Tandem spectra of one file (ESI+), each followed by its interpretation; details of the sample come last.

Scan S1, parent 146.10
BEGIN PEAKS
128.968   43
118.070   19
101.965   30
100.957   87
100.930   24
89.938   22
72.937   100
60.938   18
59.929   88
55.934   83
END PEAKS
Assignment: Reads as inorganic or metal-containing ion. Retention time: 555 s.

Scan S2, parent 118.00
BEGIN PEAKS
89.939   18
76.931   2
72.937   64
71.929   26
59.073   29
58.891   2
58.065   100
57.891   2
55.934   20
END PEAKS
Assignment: Reads as inorganic or metal-containing ion. Retention time: 556 s.

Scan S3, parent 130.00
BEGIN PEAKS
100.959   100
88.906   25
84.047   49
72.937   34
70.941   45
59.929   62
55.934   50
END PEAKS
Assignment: Reads as inorganic or metal-containing ion. Retention time: 556 s.

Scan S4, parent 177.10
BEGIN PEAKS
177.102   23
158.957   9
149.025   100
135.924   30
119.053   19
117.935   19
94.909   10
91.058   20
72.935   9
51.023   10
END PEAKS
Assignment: Reads as inorganic or metal-containing ion. This scan alone may not settle the call. Retention time: 556 s.

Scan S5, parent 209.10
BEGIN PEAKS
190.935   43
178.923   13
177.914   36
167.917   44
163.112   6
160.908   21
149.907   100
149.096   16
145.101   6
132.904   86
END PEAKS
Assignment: Reads as inorganic or metal-containing ion. Retention time: 556 s.

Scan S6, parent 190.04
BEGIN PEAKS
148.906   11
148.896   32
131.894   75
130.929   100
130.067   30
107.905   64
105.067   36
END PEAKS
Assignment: Reads as inorganic or metal-containing ion. Retention time: 555 s.

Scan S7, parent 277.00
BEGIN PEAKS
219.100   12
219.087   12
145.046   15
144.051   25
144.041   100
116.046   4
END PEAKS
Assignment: Reads as inorganic or metal-containing ion. This scan alone may not settle the call. Retention time: 556 s.

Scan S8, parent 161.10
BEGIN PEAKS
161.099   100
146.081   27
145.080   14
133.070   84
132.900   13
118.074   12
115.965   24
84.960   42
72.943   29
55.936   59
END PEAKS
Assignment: Reads as inorganic or metal-containing ion. This scan alone may not settle the call. Retention time: 556 s.

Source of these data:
Species: Mus musculus
Instrument: ABI Sciex 5600 TripleTOF
Run details: material: serum; genotype: Ahr heterozygous (Ahr+/-); treatment: none (chow diet); chromatography: Reversed phase; ACQUITY UPLC BEH C18 (100 x 2.1mm,1.7um)
Dataset: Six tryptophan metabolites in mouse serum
